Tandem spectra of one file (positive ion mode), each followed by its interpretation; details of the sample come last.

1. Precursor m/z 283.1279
55.0547 -- 0.07 = C4H7+
70.0654 -- 0.07 = C4H8N+
72.0810 -- 0.24 = C4H10N+
84.0809 -- 0.25 = C5H10N+
101.0599 -- 0.12 = C5H9O2+
104.9482 -- 0.06
110.0718 -- 0.10
116.0702 -- 0.08 = C5H10NO2+
128.0705 -- 0.06 = C6H10NO2+
132.0807 -- 0.08 = C9H10N+
152.0709 -- 0.08 = C8H10NO2+
166.0870 -- 0.09 = C9H12NO2+
169.0584 -- 0.09
170.0425 -- 0.09
183.1118 -- 0.16 = C9H15N2O2+
236.1465 -- 0.07
237.1219 -- 0.09
249.0863 -- 0.10 = C12H13N2O4+ loss of CH6O
264.1154 -- 0.07
265.1188 -- 0.11 = C13H17N2O4+ loss of H2O
265.1568 -- 0.07
267.0946 -- 0.08
283.1276 -- 1.00 = C13H19N2O5+ (precursor)
Identity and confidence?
Ion formula probably C13H19N2O5+. This scan alone may not settle the call. Estimated probability 0.88. Observed at 37 s.

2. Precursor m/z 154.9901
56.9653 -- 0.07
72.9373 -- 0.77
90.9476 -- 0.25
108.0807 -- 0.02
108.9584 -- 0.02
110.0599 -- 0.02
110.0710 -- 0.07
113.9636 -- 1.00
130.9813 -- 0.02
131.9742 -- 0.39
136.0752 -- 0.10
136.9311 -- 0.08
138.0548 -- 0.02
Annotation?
Reads as inorganic or metal-containing ion. Estimated probability 0.80. Observed at 45 s.

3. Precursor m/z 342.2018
50.0259 -- 0.02
70.0653 -- 0.07 = C4H8N+
84.0810 -- 0.08 = C5H10N+
86.0962 -- 0.04 = C5H12N+
95.0603 -- 0.05 = C5H7N2+
110.0712 -- 0.54 = C5H8N3+
112.0863 -- 0.04 = C5H10N3+
116.0704 -- 0.05 = C5H10NO2+
152.1073 -- 0.03 = C9H14NO+
156.0767 -- 0.19 = C6H10N3O2+
197.0733 -- 0.05
211.1084 -- 0.04 = C10H15N2O3+
238.2587 -- 0.04
296.1952 -- 0.26
342.2019 -- 1.00 = C16H28N3O5+ (precursor)
Best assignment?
C16H28N3O5+; most likely C16H27N3O5 as [M+H]+. No structure assigned. Likely class: Carboxylic acids and derivatives. Estimated probability 0.86. Observed at 40 s.
Structure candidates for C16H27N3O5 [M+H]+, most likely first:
O=C(CC(O)CCCCCCCO)NC(Cc1cnc[nH]1)C(=O)O (in silico) (0.16)
not listed (0.84)

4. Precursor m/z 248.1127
56.0500 -- 0.25 = C3H6N+
70.0653 -- 0.23 = C4H8N+
72.0447 -- 0.17 = C3H6NO+
72.0809 -- 0.37 = C4H10N+
73.0286 -- 0.11 = C3H5O2+
84.0444 -- 0.18 = C4H6NO+
84.0808 -- 0.15 = C5H10N+
85.0284 -- 0.12 = C4H5O2+
86.0966 -- 0.19 = C5H12N+
88.0390 -- 0.10 = C3H6NO2+
97.0283 -- 0.05 = C5H5O2+
104.0526 -- 0.41
112.0755 -- 0.04
114.0548 -- 0.05 = C5H8NO2+
115.0387 -- 0.16 = C5H7O3+
116.0704 -- 1.00 = C5H10NO2+
118.0864 -- 0.10 = C5H12NO2+
124.0754 -- 0.04 = C7H10NO+
133.0492 -- 0.11 = C5H9O4+
150.0560 -- 0.05
154.0863 -- 0.04
184.0967 -- 0.14 = C9H14NO3+ loss of CH2O2 + H2O
199.1075 -- 0.05
201.1317 -- 0.05
202.0878 -- 0.04
202.1075 -- 0.10 = C9H16NO4+ loss of CH2O2
229.1246 -- 0.04
248.1129 -- 0.09 = C10H18NO6+ (precursor)
What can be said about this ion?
C10H18NO6+; most likely C10H17NO6 as [M+H]+. No structure assigned. Likely class: Carboxylic acids and derivatives. Estimated probability 0.82. Observed at 34 s.
Structure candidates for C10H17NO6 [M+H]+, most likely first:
O=C(O)C1CCCN1C1OCC(O)C(O)C1O (0.11)
O=C(O)C1CCCN1C1OC(CO)C(O)C1O (in silico) (0.07)
O=C(OC1C(CO)OC(O)C1O)C1CCCN1 (0.05)
not listed (0.77)

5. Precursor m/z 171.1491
55.0546 -- 0.09 = C4H7+
56.0500 -- 0.08 = C3H6N+
56.9681 -- 0.05
69.0703 -- 0.09 = C5H9+
72.0446 -- 0.57 = C3H6NO+ loss of C6H13N
72.0810 -- 0.12 = C4H10N+ loss of C5H9NO
82.0653 -- 0.06 = C5H8N+ loss of C4H11NO
84.0443 -- 0.13 = C4H6NO+ loss of C5H13N
84.0808 -- 0.12 = C5H10N+ loss of C4H9NO
86.0965 -- 0.43 = C5H12N+ loss of C4H7NO
89.0710 -- 0.75 = C3H9N2O+ loss of C6H10
98.0965 -- 0.06 = C6H12N+ loss of C3H7NO
100.0756 -- 0.10 = C5H10NO+ loss of C4H9N
102.0549 -- 0.08
107.9505 -- 0.07
110.0599 -- 0.36
112.1118 -- 0.13 = C7H14N+ loss of C2H5NO
124.0754 -- 0.35
126.0554 -- 0.09
126.0909 -- 0.14 = C7H12NO+ loss of C2H7N
130.9664 -- 0.34
148.9770 -- 0.53
152.0703 -- 0.55
153.0742 -- 0.12
154.0864 -- 0.07
171.1490 -- 1.00 = C9H19N2O+ (precursor)
Annotation?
C9H19N2O+; most likely C9H18N2O as [M+H]+. No structure assigned. Estimated probability 0.80. Observed at 41 s.

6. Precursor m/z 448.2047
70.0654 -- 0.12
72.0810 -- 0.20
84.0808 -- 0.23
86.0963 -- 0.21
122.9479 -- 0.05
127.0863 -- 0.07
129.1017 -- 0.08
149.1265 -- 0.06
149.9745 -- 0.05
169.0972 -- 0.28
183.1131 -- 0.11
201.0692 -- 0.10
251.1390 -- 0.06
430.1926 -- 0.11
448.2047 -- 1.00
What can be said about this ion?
Tentative formulas, best first: C20H31N3NaO7+, score 0.55. The first would be C20H31N3O7 as [M+Na]+. Assuming C20H31N3NaO7+: peaks explained: 430.1926 C20H29N3NaO6+, 251.1390 C13H19N2O3+, 201.0692 C16H9+, 183.1131 C9H15N2O2+, 169.0972 C8H13N2O2+, 129.1017 C6H13N2O+, 127.0863 C6H11N2O+, 86.0963 C5H12N+, 84.0808 C5H10N+, 72.0810 C4H10N+, 70.0654 C4H8N+. Observed at 34 s.

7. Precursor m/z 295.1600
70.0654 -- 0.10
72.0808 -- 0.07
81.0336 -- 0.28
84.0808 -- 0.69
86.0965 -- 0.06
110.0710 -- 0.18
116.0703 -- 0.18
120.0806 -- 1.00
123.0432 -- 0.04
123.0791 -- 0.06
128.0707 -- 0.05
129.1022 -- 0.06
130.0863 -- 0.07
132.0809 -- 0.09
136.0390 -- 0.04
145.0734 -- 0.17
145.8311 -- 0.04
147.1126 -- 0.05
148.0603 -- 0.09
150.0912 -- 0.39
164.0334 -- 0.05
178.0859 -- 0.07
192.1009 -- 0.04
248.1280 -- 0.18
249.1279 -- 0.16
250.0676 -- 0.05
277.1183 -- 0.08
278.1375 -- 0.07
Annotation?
By mass alone: 150.0912 C9H12NO+, 147.1126 C6H15N2O2+, 132.0809 C9H10N+, 130.0863 C6H12NO2+, 129.1022 C6H13N2O+, 128.0707 C6H10NO2+, 120.0806 C8H10N+, 116.0703 C5H10NO2+, 110.0710 C5H8N3+, 86.0965 C5H12N+, 84.0808 C5H10N+, 81.0336 C5H5O+, 72.0808 C4H10N+, 70.0654 C4H8N+. Tentative formulas, best first: C10H23N4O6+, score 0.10. Observed at 35 s.

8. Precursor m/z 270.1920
56.0030 -- 0.02
70.0654 -- 0.09 = C4H8N+
81.9167 -- 0.02
84.0808 -- 0.08 = C5H10N+
86.0965 -- 0.09 = C5H12N+
98.0597 -- 0.10 = C5H8NO+
101.0599 -- 0.02
105.9288 -- 0.02
112.0757 -- 0.03
128.1068 -- 0.03
139.1226 -- 0.04 = C8H15N2+
140.0694 -- 0.02
151.0626 -- 0.04
169.0957 -- 0.03
179.9541 -- 0.02
183.1490 -- 0.29 = C10H19N2O+ loss of C2H5N3O
207.1131 -- 0.03
211.1438 -- 0.99 = C11H19N2O2+ loss of CH5N3
253.1208 -- 0.02
253.1633 -- 0.11
270.1919 -- 1.00 = C12H24N5O2+ (precursor)
What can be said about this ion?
[M+H]+ of C12H23N5O2; a weak lead is cyclo(L-Leu-Arg), CC(C)CC1NC(=O)C(CCCNC(=N)N)NC1=O or something close to it. Likely class: Carboxylic acids and derivatives. Estimated probability 0.52. Observed at 39 s.
Structure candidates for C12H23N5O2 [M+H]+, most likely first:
cyclo(L-Leu-Arg), CC(C)CC1NC(=O)C(CCCNC(=N)N)NC1=O (0.44)
CCC(C)C1NC(=O)C(CCCNC(=N)N)NC1=O (in silico) (0.07)
not listed (0.49)

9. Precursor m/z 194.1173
58.0655 -- 0.18 = C3H8N+
85.8830 -- 0.01
88.0755 -- 0.03 = C4H10NO+
107.0490 -- 0.14 = C7H7O+ loss of C4H9NO
125.0708 -- 0.03
135.0439 -- 0.63 = C8H7O2+ loss of C3H9N
136.0467 -- 0.01
138.0909 -- 0.02
148.0759 -- 0.03 = C9H10NO+ loss of C2H6O
154.8544 -- 0.02
166.0859 -- 0.06 = C9H12NO2+ loss of C2H4
170.9135 -- 0.03
188.9245 -- 0.15
194.1171 -- 1.00 = C11H16NO2+ (precursor)
Best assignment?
[M]+ of C11H16NO2; a weak lead is (4-carboxyphenyl)methyl-trimethylazanium, C[N+](C)(C)Cc1ccc(C(=O)O)cc1 or something close to it. Estimated probability 0.52. Observed at 36 s.
Structure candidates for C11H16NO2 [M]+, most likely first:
(4-carboxyphenyl)methyl-trimethylazanium, C[N+](C)(C)Cc1ccc(C(=O)O)cc1 (0.48)
(3-carboxyphenyl)methyl-trimethylazanium, C[N+](C)(C)Cc1cccc(C(=O)O)c1 (0.06)
not listed (0.46)

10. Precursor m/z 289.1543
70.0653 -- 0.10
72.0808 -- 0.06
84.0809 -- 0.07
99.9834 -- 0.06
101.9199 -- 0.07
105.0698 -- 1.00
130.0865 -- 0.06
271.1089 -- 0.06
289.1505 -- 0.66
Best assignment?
Tentative formulas, best first: C16H21N2O3+, score 0.86. The first would be C16H20N2O3 as [M+H]+. Assuming C16H21N2O3+: assigned ions: 130.0865 C6H12NO2+, 105.0698 C8H9+, 84.0809 C5H10N+, 72.0808 C4H10N+, 70.0653 C4H8N+. Observed at 47 s.

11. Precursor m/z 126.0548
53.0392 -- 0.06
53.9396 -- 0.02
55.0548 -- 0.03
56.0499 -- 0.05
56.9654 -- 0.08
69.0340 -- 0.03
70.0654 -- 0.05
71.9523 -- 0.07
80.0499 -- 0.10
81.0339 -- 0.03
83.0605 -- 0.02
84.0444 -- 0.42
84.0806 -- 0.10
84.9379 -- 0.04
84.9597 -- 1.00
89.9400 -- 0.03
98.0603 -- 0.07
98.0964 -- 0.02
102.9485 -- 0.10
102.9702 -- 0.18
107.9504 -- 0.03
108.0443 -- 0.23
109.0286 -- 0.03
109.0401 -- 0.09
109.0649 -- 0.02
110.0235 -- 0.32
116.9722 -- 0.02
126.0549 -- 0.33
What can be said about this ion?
Composition C6H8NO2+; not identified further. This scan alone may not settle the call. Observed at 39 s.

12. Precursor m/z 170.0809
56.0499 -- 0.03 = C3H6N+
70.0654 -- 0.29 = C4H8N+
71.0494 -- 0.07 = C4H7O+ loss of C4H5NO2
72.0446 -- 0.04 = C3H6NO+ loss of C5H6O2
72.0810 -- 0.04 = C4H10N+ loss of C4H2O3
84.0445 -- 0.03
84.0810 -- 0.03
86.0963 -- 0.23 = C5H12N+ loss of C3O3
89.0711 -- 0.04
96.0808 -- 0.15 = C6H10N+ loss of C2H2O3
100.0392 -- 0.03
106.0653 -- 0.03
109.0760 -- 0.33
110.0599 -- 0.43 = C6H8NO+ loss of C2H4O2
114.0912 -- 0.08 = C6H12NO+ loss of C2O2
124.0756 -- 0.65 = C7H10NO+ loss of CH2O2
125.0710 -- 0.09
128.9504 -- 0.20
133.0756 -- 0.03
142.0863 -- 0.20 = C7H12NO2+ loss of CO
143.1180 -- 0.08
146.9614 -- 0.11
151.0864 -- 0.34
151.1229 -- 0.34
152.0704 -- 0.81 = C8H10NO2+ loss of H2O
152.0907 -- 0.05
152.1263 -- 0.06
170.0813 -- 1.00 = C8H12NO3+ (precursor)
What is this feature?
C8H12NO3+; most likely C8H11NO3 as [M+H]+. No structure assigned. Estimated probability 0.80. Observed at 34 s.

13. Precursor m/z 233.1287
56.0501 -- 0.07 = C3H6N+
74.0602 -- 0.69 = C3H8NO+
84.0446 -- 0.04 = C4H6NO+
86.0963 -- 0.56 = C5H12N+
87.1001 -- 0.24
98.0602 -- 0.03 = C5H8NO+
101.0593 -- 0.04 = C5H9O2+
132.1020 -- 0.13
133.0327 -- 0.04
134.0813 -- 0.04
140.1074 -- 0.09 = C8H14NO+ loss of C5H3NO
172.0809 -- 0.03
172.1327 -- 0.04
174.0919 -- 0.17 = C11H12NO+ loss of C2H5NO
177.0246 -- 0.04
186.1140 -- 0.07
187.1224 -- 0.05 = C12H15N2+ loss of CH2O2
187.1443 -- 0.08
188.1096 -- 0.08
191.9363 -- 0.04
215.1177 -- 0.67 = C13H15N2O+ loss of H2O
215.1380 -- 0.04
233.1282 -- 1.00 = C13H17N2O2+ (precursor)
Annotation?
Ion formula probably C13H17N2O2+. This scan alone may not settle the call. Estimated probability 0.72. Observed at 43 s.

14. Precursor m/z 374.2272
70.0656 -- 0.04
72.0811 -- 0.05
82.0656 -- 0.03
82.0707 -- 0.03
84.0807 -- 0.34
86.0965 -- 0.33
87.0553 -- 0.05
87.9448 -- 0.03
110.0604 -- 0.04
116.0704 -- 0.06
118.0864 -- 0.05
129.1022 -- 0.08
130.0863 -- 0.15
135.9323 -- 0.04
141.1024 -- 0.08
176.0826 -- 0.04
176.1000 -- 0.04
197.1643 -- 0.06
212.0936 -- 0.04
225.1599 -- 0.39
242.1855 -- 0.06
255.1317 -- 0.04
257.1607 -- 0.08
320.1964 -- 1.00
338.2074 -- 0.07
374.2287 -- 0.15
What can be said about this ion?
Losses from the precursor: 3 H2O to 320.1964. By mass alone: 141.1024 C7H13N2O+, 130.0863 C6H12NO2+, 129.1022 C6H13N2O+, 116.0704 C5H10NO2+, 86.0965 C5H12N+, 84.0807 C5H10N+. Tentative formulas, best first: C17H32N3O6+, score 0.25. Observed at 37 s.

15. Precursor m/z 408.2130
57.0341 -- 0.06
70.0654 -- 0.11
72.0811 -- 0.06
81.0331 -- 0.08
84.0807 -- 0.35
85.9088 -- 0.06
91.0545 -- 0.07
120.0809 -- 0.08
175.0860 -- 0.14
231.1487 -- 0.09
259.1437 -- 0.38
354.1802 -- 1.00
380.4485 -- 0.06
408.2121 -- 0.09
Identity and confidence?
Tentative formulas, best first: C16H36NNaO7P+, score 0.66; C20H30N3O6+, score 0.13. The first would be C16H36NO7P as [M+Na]+. Assuming C16H36NNaO7P+: main product ions: 259.1437 C11H25NaO3P+, 120.0809 C8H10N+, 91.0545 C7H7+, 84.0807 C5H10N+, 81.0331 C5H5O+, 72.0811 C4H10N+, 70.0654 C4H8N+, 57.0341 C3H5O+. Observed at 40 s.

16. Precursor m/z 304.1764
60.0559 -- 0.04
70.0654 -- 0.05 = C4H8N+
84.0807 -- 0.04 = C5H10N+
86.0964 -- 0.02
91.0542 -- 0.04
98.0599 -- 0.11 = C5H8NO+
112.0867 -- 0.01
115.0863 -- 0.01
120.0808 -- 0.06 = C8H10N+
128.0710 -- 0.01
130.0863 -- 0.03
172.1120 -- 0.03
175.0860 -- 0.05 = C10H11N2O+
200.1066 -- 0.07 = C13H14NO+
203.0807 -- 0.01
216.1490 -- 0.03
217.1334 -- 0.34 = C13H17N2O+ loss of C2H5N3O
218.1373 -- 0.02
244.1440 -- 0.08 = C14H18N3O+ loss of CH4N2O
245.1281 -- 1.00 = C14H17N2O2+ loss of CH5N3
246.1315 -- 0.08
287.1495 -- 0.17 = C15H19N4O2+ loss of NH3
304.1760 -- 0.98 = C15H22N5O2+ (precursor)
Which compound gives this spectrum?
Likely N=C(N)NCCCC1NC(=O)C(Cc2ccccc2)NC1=O or a close isomer (C15H21N5O2, [M+H]+). Likely class: Carboxylic acids and derivatives. Estimated probability 0.76. Observed at 43 s.
Structure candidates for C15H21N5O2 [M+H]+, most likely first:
N=C(N)NCCCC1NC(=O)C(Cc2ccccc2)NC1=O (0.76)
not listed (0.24)

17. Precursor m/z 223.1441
55.0548 -- 0.08 = C4H7+
84.0812 -- 0.15 = C5H10N+
101.0598 -- 0.08 = C5H9O2+
107.0485 -- 0.03 = C7H7O+
120.0811 -- 0.18 = C8H10N+
123.0915 -- 0.29 = C7H11N2+
124.0753 -- 0.04 = C7H10NO+ loss of C5H9NO
134.0963 -- 0.03 = C9H12N+ loss of C3H7NO2
137.1075 -- 0.05 = C8H13N2+ loss of C4H6O2
147.0590 -- 0.20
158.0967 -- 0.15 = C11H12N+ loss of CH7NO2
164.0709 -- 0.04 = C9H10NO2+ loss of C3H9N
173.1785 -- 0.03
176.1068 -- 0.78 = C11H14NO+ loss of CH5NO
177.1107 -- 0.18
178.0872 -- 0.06
205.0990 -- 0.04
206.1174 -- 0.05 = C12H16NO2+ loss of NH3
214.8491 -- 0.03
223.1440 -- 1.00 = C12H19N2O2+ (precursor)
What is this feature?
Ion formula probably C12H19N2O2+. This scan alone may not settle the call. Estimated probability 0.82. Observed at 40 s.

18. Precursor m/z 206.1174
74.9155 -- 0.03
84.0809 -- 0.05 = C5H10N+
100.0758 -- 0.03 = C5H10NO+
107.0491 -- 0.46 = C7H7O+ loss of C5H9NO
149.0590 -- 0.05 = C9H9O2+ loss of C3H7N
160.0400 -- 0.04
160.0759 -- 0.04 = C10H10NO+ loss of C2H6O
178.0496 -- 0.12
191.0641 -- 0.03
206.1170 -- 1.00 = C12H16NO2+ (precursor)
What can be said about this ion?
C12H16NO2+; most likely C12H15NO2 as [M+H]+. No structure assigned. Estimated probability 0.72. Observed at 39 s.
Structure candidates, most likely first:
N-cyclopropyl-3-(4-hydroxyphenyl)propanamide, O=C(CCc1ccc(O)cc1)NC1CC1 as [M+H]+ (0.43)
O=C(CCc1ccc(O)cc1)NCCCO as [M+H-H2O]+ (in silico) (0.03)
not listed (0.54)

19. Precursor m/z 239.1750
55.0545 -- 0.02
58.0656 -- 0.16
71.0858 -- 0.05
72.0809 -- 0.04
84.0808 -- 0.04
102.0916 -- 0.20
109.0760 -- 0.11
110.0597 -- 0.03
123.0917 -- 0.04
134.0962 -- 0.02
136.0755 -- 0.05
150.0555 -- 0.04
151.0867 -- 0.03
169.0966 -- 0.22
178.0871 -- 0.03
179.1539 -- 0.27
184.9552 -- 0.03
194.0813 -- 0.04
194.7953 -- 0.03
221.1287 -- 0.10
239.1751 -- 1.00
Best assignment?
Losses from the precursor: C2H4O2 to 179.1539. By mass alone: 151.0867 C8H11N2O+, 136.0755 C8H10NO+, 134.0962 C9H12N+, 123.0917 C7H11N2+, 110.0597 C6H8NO+, 109.0760 C6H9N2+, 102.0916 C5H12NO+, 84.0808 C5H10N+, 72.0809 C4H10N+, 71.0858 C5H11+, 58.0656 C3H8N+, 55.0545 C4H7+. Tentative formulas, best first: C13H23N2O2+, score 0.36. Observed at 38 s.

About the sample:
Organism or sample type: Mus musculus
MS platform: Q Exactive
Sample metadata: treatment: BBS (control); time: pre sleep deprivation; strain: C57BL/6N; latitude and longitude as deposited: 42.06 N, 87.67 W; material: stool; method: C18 reverse phase, positive mode, Q Exactive; extract: methanol-water (1:1); sleep: ad libitum
Project: ONR Primary - Stool
Tags: sleep, GNPS, ONR, Stool, Metabolomics
Accession: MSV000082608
